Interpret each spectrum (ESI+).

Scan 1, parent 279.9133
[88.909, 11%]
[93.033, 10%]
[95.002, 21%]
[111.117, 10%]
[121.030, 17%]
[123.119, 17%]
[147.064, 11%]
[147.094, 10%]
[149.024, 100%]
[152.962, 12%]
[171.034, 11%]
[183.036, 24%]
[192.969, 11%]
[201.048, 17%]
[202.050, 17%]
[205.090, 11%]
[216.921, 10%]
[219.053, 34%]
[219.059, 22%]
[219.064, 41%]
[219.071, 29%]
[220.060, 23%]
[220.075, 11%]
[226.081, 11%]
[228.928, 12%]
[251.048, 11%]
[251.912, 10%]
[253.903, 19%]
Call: No formula scored well. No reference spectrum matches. RT = 823 s

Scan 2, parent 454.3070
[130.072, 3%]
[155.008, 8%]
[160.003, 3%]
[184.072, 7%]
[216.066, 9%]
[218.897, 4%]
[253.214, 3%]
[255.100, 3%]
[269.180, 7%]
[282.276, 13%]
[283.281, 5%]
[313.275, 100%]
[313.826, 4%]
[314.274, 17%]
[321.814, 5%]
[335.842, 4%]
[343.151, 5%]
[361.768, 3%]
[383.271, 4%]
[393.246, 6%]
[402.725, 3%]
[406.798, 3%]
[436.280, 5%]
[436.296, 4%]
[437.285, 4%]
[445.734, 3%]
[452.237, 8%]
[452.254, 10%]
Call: No formula scored well. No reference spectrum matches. RT = 825 s

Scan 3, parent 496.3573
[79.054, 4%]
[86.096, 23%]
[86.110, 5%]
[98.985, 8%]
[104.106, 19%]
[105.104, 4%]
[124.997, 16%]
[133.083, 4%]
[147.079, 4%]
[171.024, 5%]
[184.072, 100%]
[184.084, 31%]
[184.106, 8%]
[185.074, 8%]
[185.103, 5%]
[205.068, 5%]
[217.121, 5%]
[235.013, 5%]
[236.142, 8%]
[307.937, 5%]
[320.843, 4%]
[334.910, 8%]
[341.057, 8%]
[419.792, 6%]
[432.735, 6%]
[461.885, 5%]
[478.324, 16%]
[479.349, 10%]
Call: Low-mass fragments fit 104.106 C5H14NO+, 86.096 C5H12N+. Often a marker: 104.106 (choline); isomers are possible. No formula scored well. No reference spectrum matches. RT = 830 s

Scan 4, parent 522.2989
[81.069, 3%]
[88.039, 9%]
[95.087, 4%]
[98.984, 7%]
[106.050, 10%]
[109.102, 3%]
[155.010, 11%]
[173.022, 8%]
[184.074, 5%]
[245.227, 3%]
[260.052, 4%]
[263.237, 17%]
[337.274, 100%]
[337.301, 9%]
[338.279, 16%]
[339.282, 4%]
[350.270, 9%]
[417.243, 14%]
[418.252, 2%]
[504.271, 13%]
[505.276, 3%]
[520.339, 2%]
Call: Low-mass fragments fit 106.050 C3H8NO3+, 88.039 C3H6NO2+. Ranked ion formulas (unconfirmed): C27H44N3O5S+ (96% of fragment height). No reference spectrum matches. RT = 836 s

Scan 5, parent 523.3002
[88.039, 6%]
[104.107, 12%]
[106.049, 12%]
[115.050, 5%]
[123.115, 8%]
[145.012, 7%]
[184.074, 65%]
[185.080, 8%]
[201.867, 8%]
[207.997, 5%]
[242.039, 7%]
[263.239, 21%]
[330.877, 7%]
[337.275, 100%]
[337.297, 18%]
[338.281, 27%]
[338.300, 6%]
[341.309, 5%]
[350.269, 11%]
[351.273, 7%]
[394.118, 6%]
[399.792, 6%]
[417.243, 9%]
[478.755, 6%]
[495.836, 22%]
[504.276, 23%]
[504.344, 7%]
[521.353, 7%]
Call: Low-mass fragments fit 106.049 C3H8NO3+, 104.107 C5H14NO+, 88.039 C3H6NO2+. No formula scored well. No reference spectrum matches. RT = 846 s

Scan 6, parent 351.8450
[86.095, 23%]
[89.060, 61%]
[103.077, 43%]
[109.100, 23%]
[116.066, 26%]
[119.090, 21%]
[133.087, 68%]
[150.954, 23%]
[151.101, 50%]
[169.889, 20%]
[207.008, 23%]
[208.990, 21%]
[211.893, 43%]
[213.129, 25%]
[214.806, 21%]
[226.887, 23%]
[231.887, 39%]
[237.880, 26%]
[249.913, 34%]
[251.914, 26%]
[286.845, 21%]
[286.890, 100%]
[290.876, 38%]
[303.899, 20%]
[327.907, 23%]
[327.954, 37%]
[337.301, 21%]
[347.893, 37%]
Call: Low-mass fragments fit 89.060 C4H9O2+, 86.095 C5H12N+. Often a marker: 89.060 (polyethylene glycol unit), 86.095 (leucine or isoleucine immonium); isomers are possible. No formula scored well. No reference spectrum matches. RT = 847 s

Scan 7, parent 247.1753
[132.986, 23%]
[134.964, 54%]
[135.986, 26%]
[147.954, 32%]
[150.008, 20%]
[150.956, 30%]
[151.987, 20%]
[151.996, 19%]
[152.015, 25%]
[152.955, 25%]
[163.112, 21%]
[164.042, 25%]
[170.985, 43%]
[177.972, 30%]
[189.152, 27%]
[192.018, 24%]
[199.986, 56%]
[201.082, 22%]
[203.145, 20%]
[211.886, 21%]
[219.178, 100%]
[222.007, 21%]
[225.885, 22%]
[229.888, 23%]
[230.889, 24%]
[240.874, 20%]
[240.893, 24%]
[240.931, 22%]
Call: Mass differences fit CO to 219.178. No formula scored well. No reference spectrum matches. RT = 857 s

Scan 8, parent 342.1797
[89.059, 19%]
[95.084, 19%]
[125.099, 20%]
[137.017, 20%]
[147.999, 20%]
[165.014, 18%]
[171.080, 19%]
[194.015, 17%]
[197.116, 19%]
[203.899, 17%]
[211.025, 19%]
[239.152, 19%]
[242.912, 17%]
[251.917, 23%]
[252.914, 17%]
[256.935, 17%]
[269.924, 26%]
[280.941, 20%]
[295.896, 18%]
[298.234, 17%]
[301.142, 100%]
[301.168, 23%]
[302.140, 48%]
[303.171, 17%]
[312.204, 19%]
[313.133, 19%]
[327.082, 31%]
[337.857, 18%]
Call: Low-mass fragments fit 89.059 C4H9O2+. Often a marker: 89.059 (polyethylene glycol unit); isomers are possible. No formula scored well. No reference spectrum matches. RT = 865 s

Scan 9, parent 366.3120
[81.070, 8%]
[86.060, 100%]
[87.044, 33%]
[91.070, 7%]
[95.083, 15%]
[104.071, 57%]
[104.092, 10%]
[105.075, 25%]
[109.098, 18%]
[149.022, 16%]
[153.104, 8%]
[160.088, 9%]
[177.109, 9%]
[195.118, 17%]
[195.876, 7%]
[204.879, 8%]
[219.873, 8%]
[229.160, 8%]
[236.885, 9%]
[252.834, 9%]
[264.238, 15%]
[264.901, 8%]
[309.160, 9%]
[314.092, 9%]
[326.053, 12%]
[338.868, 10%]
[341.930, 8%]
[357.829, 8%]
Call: Low-mass fragments fit 153.104 C8H13N2O+, 104.071 C4H10NO2+, 87.044 C4H7O2+, 86.060 C4H8NO+. No formula scored well. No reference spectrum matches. RT = 875 s

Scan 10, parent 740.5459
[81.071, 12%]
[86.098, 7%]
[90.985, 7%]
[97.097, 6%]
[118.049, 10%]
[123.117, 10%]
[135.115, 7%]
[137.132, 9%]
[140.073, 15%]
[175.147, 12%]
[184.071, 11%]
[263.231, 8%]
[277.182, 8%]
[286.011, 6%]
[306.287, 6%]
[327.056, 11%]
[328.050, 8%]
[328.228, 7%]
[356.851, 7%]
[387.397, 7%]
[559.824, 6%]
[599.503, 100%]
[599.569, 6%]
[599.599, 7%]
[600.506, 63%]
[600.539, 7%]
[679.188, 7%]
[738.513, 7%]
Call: Low-mass fragments fit 140.073 C7H10NO2+, 118.049 C4H8NO3+, 86.098 C5H12N+, 81.071 C6H9+. No formula scored well. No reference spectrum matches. RT = 882 s

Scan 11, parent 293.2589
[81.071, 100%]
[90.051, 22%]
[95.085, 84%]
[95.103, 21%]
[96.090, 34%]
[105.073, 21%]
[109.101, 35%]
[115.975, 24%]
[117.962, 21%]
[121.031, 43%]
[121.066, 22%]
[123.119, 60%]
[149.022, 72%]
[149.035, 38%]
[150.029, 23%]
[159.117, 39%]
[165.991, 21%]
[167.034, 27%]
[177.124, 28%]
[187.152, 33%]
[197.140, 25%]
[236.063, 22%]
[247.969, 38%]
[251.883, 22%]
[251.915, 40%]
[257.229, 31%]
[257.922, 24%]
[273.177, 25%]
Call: Low-mass fragments fit 81.071 C6H9+. No formula scored well. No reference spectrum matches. RT = 887 s

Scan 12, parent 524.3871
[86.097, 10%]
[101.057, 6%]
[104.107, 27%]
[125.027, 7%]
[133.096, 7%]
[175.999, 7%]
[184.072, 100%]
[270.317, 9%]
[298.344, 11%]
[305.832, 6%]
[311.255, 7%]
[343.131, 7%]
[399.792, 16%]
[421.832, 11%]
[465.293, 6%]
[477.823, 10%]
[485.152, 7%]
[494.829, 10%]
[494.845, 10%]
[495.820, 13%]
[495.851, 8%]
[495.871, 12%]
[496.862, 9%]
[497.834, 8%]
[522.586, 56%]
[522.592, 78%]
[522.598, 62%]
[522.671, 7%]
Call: Low-mass fragments fit 133.096 C5H13N2O2+, 104.107 C5H14NO+, 86.097 C5H12N+. Often a marker: 104.107 (choline); isomers are possible. No formula scored well. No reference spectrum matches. RT = 888 s

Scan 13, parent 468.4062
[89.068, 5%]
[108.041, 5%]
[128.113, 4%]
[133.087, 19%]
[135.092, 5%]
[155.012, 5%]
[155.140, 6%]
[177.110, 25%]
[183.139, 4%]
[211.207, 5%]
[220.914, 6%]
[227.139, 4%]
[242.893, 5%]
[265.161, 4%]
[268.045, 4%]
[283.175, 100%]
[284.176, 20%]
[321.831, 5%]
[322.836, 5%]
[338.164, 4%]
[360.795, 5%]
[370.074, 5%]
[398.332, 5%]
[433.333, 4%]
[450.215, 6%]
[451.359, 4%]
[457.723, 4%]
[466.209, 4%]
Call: Ranked ion formulas (unconfirmed): C28H54NO4+ (35% of fragment height). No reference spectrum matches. RT = 888 s

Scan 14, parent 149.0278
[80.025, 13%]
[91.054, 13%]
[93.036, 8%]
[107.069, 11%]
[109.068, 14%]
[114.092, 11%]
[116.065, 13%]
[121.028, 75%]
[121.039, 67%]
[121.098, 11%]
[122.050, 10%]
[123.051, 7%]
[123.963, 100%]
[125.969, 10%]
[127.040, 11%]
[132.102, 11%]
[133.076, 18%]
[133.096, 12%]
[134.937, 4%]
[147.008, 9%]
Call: No formula scored well. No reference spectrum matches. RT = 893 s

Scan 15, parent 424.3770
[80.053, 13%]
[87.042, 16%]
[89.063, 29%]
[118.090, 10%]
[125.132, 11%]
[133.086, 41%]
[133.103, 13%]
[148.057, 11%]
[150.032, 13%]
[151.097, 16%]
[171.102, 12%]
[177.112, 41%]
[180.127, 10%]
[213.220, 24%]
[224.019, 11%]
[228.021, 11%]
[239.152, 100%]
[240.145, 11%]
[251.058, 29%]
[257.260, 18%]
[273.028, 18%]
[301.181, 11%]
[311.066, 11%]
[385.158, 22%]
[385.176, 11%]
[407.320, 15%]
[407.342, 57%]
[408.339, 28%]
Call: Low-mass fragments fit 125.132 C9H17+, 87.042 C4H7O2+. No formula scored well. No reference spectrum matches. RT = 896 s
